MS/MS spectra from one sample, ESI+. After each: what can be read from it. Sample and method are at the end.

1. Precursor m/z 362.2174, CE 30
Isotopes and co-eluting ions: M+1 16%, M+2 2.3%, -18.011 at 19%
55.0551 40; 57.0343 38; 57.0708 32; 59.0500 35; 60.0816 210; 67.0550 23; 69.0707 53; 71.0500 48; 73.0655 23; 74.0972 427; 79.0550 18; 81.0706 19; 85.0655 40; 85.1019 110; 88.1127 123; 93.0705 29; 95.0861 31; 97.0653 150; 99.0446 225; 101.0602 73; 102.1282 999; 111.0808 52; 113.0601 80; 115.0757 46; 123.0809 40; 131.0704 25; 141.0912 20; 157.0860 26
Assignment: Tentative composition C17H32NO7+. Eluted at 218 s.
Peak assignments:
  m/z 123.0809 C8H11O+
  m/z 115.0757 C6H11O2+
  m/z 113.0601 C6H9O2+
  m/z 111.0808 C7H11O+
  m/z 101.0602 C5H9O2+
  m/z 99.0446 C5H7O2+
  m/z 97.0653 C6H9O+
  m/z 85.1019 C6H13+
  m/z 71.0500 C4H7O+
  m/z 69.0707 C5H9+

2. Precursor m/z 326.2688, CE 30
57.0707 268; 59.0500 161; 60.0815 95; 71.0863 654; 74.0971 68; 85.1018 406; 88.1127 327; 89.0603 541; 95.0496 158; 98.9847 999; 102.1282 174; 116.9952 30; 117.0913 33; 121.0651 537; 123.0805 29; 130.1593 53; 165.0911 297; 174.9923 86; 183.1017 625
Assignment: Composition C19H36NO3+; not identified further. The spectrum may be mixed. Eluted at 228 s.
Peak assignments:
  m/z 183.1017 C10H15O3+
  m/z 165.0911 C10H13O2+
  m/z 121.0651 C8H9O+
  m/z 95.0496 C6H7O+
  m/z 85.1018 C6H13+
  m/z 71.0863 C5H11+
  m/z 59.0500 C3H7O+
  m/z 57.0707 C4H9+

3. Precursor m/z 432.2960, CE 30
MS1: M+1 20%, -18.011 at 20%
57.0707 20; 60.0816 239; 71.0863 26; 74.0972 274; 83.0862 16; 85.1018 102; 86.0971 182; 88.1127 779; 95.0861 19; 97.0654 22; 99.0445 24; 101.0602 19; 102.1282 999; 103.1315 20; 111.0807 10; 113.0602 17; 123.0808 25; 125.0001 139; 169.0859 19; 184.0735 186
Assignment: Tentative composition C22H42NO7+. Eluted at 228 s.
Peak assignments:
  m/z 184.0735 C9H12O4+•
  m/z 85.1018 C6H13+

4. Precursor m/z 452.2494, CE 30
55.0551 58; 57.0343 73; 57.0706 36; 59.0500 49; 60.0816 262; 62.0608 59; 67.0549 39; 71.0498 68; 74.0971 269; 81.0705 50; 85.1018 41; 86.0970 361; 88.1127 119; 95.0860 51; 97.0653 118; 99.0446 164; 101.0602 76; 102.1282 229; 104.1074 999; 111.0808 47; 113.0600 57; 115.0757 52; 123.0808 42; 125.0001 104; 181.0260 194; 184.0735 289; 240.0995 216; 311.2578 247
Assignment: Candidate ion formulas, none certain: C20H38NO10+ (78% of fragment height). Under C20H38NO10+: fragments: 311.2578 C19H35O3+, 123.0808 C8H11O+, 115.0757 C6H11O2+, 113.0600 C6H9O2+, 111.0808 C7H11O+, 101.0602 C5H9O2+, 99.0446 C5H7O2+, 97.0653 C6H9O+, 95.0860 C7H11+, 85.1018 C6H13+, 81.0705 C6H9+, 71.0498 C4H7O+, 59.0500 C3H7O+, 57.0343 C3H5O+, 55.0551 C4H7+. The spectrum may be mixed. Eluted at 212 s.

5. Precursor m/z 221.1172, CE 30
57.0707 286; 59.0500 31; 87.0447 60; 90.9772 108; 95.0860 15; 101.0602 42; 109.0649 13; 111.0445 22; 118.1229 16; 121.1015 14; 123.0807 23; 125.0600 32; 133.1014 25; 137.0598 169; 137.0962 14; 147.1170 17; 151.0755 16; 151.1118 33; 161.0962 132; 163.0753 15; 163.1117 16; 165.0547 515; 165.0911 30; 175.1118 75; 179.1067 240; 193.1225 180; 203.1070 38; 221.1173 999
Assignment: C13H17O3+; most likely C13H16O3 as [M+H]+. No structure assigned. Eluted at 216 s.
Peak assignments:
  m/z 221.1173 C13H17O3+ (precursor)
  m/z 203.1070 C13H15O2+ (H2O lost)
  m/z 193.1225 C12H17O2+ (CO lost)
  m/z 179.1067 C11H15O2+ (C2H2O lost)
  m/z 175.1118 C12H15O+ (CH2O2 lost)
  m/z 165.0911 C10H13O2+ (C3H4O lost)
  m/z 165.0547 C9H9O3+ (C4H8 lost)
  m/z 161.0962 C11H13O+ (C2H4O2 lost)
  m/z 151.1118 C10H15O+ (C3H2O2 lost)
  m/z 137.0598 C8H9O2+ (C5H8O lost)
  m/z 133.1014 C10H13+ (C3H4O3 lost)
  m/z 125.0600 C7H9O2+ (C6H8O lost)
  m/z 123.0807 C8H11O+ (C5H6O2 lost)
  m/z 111.0445 C6H7O2+
  m/z 101.0602 C5H9O2+
  m/z 87.0447 C4H7O2+
  m/z 59.0500 C3H7O+
  m/z 57.0707 C4H9+

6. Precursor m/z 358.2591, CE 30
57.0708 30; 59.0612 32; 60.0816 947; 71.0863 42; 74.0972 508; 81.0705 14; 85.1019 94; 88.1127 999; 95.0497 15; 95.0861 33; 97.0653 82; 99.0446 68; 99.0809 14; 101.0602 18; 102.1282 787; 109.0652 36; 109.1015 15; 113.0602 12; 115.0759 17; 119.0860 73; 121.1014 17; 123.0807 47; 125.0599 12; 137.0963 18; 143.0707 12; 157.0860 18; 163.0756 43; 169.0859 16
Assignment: Tentative composition C19H36NO5+. The spectrum may be mixed. Eluted at 221 s.
Peak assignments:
  m/z 163.0756 C10H11O2+
  m/z 123.0807 C8H11O+
  m/z 119.0860 C9H11+
  m/z 102.1282 C6H16N+
  m/z 99.0446 C5H7O2+
  m/z 97.0653 C6H9O+
  m/z 88.1127 C5H14N+
  m/z 85.1019 C6H13+
  m/z 74.0972 C4H12N+
  m/z 71.0863 C5H11+
  m/z 60.0816 C3H10N+

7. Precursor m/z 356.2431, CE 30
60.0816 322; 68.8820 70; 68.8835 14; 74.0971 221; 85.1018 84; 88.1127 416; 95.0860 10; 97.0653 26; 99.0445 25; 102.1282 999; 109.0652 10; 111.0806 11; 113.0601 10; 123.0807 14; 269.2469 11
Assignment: Tentative composition C19H34NO5+. The spectrum may be mixed. Eluted at 215 s.
Peak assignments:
  m/z 102.1282 C6H16N+
  m/z 88.1127 C5H14N+
  m/z 85.1018 C6H13+
  m/z 74.0971 C4H12N+
  m/z 60.0816 C3H10N+
Ranked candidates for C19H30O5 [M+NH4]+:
  Dodecyl gallate, CCCCCCCCCCCCOC(=O)c1cc(O)c(O)c(O)c1, p=18%
  other, p=82%

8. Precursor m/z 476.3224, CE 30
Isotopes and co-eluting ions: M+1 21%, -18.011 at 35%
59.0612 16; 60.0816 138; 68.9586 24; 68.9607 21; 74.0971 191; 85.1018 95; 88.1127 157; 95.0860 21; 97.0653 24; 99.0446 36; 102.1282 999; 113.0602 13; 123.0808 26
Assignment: Candidate ion formulas, none certain: C24H46NO8+ (78% of fragment height). Under C24H46NO8+: main product ions: 102.1282 C6H16N+, 88.1127 C5H14N+, 85.1018 C6H13+, 74.0971 C4H12N+, 60.0816 C3H10N+. Eluted at 213 s.

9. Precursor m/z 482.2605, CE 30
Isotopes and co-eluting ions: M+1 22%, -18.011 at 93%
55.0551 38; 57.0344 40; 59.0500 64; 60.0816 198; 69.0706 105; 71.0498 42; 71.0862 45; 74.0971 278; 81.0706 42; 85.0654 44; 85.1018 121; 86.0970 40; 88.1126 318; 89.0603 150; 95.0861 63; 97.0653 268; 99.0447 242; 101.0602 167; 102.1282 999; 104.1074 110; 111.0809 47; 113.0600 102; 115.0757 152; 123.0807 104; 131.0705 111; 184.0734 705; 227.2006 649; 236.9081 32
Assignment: Low-mass fragments fit 131.0705 C6H11O3+, 123.0807 C8H11O+, 115.0757 C6H11O2+, 113.0600 C6H9O2+, 104.1074 C5H14NO+, 102.1282 C6H16N+, 101.0602 C5H9O2+, 99.0447 C5H7O2+, 97.0653 C6H9O+, 95.0861 C7H11+, 89.0603 C4H9O2+, 88.1126 C5H14N+, 85.1018 C6H13+, 74.0971 C4H12N+, 69.0706 C5H9+, 60.0816 C3H10N+. Eluted at 221 s.

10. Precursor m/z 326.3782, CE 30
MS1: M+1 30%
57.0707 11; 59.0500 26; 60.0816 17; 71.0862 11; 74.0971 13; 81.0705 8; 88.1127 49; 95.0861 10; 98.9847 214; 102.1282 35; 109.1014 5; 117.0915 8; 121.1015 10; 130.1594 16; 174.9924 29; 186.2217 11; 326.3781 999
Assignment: Tentative composition C22H48N+. A better scan would help confirm this. Eluted at 216 s.

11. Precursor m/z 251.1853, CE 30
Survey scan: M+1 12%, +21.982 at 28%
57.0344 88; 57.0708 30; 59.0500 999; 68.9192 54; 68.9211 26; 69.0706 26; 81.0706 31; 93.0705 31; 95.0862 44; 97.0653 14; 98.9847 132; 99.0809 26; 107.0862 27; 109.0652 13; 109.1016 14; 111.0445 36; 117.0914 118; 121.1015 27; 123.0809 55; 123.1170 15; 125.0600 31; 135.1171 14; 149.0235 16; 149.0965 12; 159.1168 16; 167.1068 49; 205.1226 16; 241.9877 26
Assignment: [M+H]+ of C12H26O5; a weak lead is Tetrapropylene glycol, CC(O)COC(C)COC(C)COC(C)CO or something close to it. Likely class: Organooxygen compounds. Eluted at 219 s.
Peak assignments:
  m/z 167.1068 C10H15O2+ (C2H12O3 lost)
  m/z 123.0809 C8H11O+
  m/z 117.0914 C6H13O2+
  m/z 95.0862 C7H11+
  m/z 59.0500 C3H7O+
  m/z 57.0344 C3H5O+
Ranked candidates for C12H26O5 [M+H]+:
  Tetrapropylene glycol, CC(O)COC(C)COC(C)COC(C)CO, p=31%
  CC(O)COCC(C)OC(C)COCC(C)O, p=7%
  1-[2-[2-(2-hydroxypropoxy)propoxy]propoxy]propan-2-ol, CC(O)COCC(C)OCC(C)OCC(C)O, p=6%
  3-[3-[3-(3-hydroxypropoxy)propoxy]propoxy]propan-1-ol, OCCCOCCCOCCCOCCCO, p=4%
  other, p=52%

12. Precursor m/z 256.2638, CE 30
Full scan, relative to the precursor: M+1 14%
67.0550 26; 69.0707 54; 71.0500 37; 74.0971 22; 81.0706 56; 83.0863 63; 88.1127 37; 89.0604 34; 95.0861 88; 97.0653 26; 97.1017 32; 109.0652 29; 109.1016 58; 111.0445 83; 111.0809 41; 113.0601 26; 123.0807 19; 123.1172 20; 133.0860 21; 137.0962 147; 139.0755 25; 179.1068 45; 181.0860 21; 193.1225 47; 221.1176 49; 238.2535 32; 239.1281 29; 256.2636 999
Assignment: Composition C16H34NO+; not identified further. Eluted at 219 s.

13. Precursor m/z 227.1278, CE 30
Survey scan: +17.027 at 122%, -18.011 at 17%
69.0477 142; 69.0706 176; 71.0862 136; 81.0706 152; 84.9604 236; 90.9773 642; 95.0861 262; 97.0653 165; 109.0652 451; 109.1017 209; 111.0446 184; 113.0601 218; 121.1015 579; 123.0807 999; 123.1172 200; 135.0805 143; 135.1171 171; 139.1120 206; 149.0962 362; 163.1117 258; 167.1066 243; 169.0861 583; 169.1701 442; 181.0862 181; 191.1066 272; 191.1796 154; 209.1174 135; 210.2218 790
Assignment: Mass differences fit 2 H2O to 191.1066, C2H4O2 to 167.1066, CH2O2 + H2O to 163.1117, C5H8O4 to 95.0861. Low-mass fragments fit 149.0962 C10H13O+, 139.1120 C9H15O+, 135.1171 C10H15+, 135.0805 C9H11O+, 123.1172 C9H15+, 123.0807 C8H11O+, 121.1015 C9H13+, 113.0601 C6H9O2+, 111.0446 C6H7O2+, 109.1017 C8H13+, 109.0652 C7H9O+, 97.0653 C6H9O+, 95.0861 C7H11+, 81.0706 C6H9+, 71.0862 C5H11+, 69.0706 C5H9+. Eluted at 221 s.

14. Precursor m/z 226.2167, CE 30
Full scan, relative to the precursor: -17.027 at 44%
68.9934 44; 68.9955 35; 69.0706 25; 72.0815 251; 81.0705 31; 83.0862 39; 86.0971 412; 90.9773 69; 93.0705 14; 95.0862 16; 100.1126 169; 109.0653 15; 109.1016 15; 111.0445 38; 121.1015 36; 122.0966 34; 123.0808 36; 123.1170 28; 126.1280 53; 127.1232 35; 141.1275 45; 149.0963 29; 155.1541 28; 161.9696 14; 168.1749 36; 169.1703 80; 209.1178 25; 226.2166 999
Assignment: C14H28NO+; most likely C14H27NO as [M+H]+. No structure assigned. Eluted at 216 s.
Peak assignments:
  m/z 226.2166 C14H28NO+ (precursor)
  m/z 168.1749 C11H22N+ (C3H6O lost)
  m/z 141.1275 C9H17O+ (C5H11N lost)
  m/z 126.1280 C8H16N+
  m/z 123.1170 C9H15+
  m/z 123.0808 C8H11O+
  m/z 122.0966 C8H12N+
  m/z 121.1015 C9H13+
  m/z 100.1126 C6H14N+
  m/z 86.0971 C5H12N+
  m/z 83.0862 C6H11+
  m/z 81.0705 C6H9+
  m/z 72.0815 C4H10N+
  m/z 69.0706 C5H9+

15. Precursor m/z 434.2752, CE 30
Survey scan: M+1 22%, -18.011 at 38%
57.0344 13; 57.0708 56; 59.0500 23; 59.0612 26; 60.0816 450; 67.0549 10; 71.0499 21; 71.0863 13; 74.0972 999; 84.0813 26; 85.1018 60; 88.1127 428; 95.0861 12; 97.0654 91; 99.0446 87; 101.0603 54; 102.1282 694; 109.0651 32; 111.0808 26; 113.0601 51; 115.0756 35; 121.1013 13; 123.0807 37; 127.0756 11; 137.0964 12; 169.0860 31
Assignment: Low-mass fragments fit 113.0601 C6H9O2+, 102.1282 C6H16N+, 101.0603 C5H9O2+, 99.0446 C5H7O2+, 97.0654 C6H9O+, 88.1127 C5H14N+, 85.1018 C6H13+, 74.0972 C4H12N+. Eluted at 224 s.

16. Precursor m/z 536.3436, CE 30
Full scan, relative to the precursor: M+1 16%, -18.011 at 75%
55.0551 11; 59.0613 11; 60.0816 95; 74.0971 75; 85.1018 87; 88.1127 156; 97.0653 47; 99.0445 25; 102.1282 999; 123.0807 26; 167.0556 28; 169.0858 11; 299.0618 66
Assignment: Candidate ion formulas, none certain: C26H50NO10+ (78% of fragment height). Under C26H50NO10+: fragment formulas: 97.0653 C6H9O+, 85.1018 C6H13+. Eluted at 221 s.

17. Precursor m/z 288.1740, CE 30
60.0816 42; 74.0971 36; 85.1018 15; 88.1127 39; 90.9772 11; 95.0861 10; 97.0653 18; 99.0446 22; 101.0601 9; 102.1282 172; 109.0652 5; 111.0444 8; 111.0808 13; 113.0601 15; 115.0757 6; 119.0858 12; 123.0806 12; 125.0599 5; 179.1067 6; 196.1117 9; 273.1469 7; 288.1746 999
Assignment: Low-mass fragments fit 123.0806 C8H11O+, 119.0858 C9H11+, 113.0601 C6H9O2+, 111.0808 C7H11O+, 102.1282 C6H16N+, 101.0601 C5H9O2+, 99.0446 C5H7O2+, 97.0653 C6H9O+, 95.0861 C7H11+, 88.1127 C5H14N+, 85.1018 C6H13+, 74.0971 C4H12N+. Candidate ion formulas, none certain: C13H26N3O2S+ (85% of fragment height); C21H22N+ (46% of fragment height). The spectrum may be mixed. Eluted at 226 s.

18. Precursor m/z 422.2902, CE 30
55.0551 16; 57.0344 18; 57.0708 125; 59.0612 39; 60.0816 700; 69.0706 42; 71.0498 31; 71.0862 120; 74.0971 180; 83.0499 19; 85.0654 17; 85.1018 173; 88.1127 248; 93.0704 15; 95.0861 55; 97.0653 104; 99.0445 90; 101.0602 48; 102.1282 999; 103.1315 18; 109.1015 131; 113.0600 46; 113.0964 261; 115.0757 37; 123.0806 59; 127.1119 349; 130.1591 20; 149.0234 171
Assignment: Low-mass fragments fit 127.1119 C8H15O+, 123.0806 C8H11O+, 113.0964 C7H13O+, 109.1015 C8H13+, 102.1282 C6H16N+, 99.0445 C5H7O2+, 97.0653 C6H9O+, 95.0861 C7H11+, 88.1127 C5H14N+, 85.1018 C6H13+, 74.0971 C4H12N+, 71.0862 C5H11+. The spectrum may be mixed. Eluted at 228 s.

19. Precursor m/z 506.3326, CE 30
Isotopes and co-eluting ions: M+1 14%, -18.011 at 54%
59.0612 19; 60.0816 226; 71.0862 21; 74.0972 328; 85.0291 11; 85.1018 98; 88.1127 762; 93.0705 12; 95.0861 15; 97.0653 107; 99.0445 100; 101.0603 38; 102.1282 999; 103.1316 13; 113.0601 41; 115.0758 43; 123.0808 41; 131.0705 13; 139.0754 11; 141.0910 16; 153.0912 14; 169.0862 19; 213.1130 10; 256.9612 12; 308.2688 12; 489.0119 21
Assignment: Candidate ion formulas, none certain: C25H48NO9+ (85% of fragment height). Under C25H48NO9+: peaks explained: 123.0808 C8H11O+, 115.0758 C6H11O2+, 113.0601 C6H9O2+, 99.0445 C5H7O2+, 97.0653 C6H9O+, 85.1018 C6H13+. Eluted at 216 s.

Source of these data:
Source: Homo sapiens
MS platform: Thermo Q Exactive Orbitrap
Run details: extract: methanol/MTBE/water lipid extraction (upper MTBE phase); strain: MiaPaCa-2; material: pancreatic cancer cells; chromatography: Reversed phase; Cadenza CD-C18 HPLC column (3.0 μm) 2.0 mm i.d. x 150 mm length (Imtakt, CD025)
Study: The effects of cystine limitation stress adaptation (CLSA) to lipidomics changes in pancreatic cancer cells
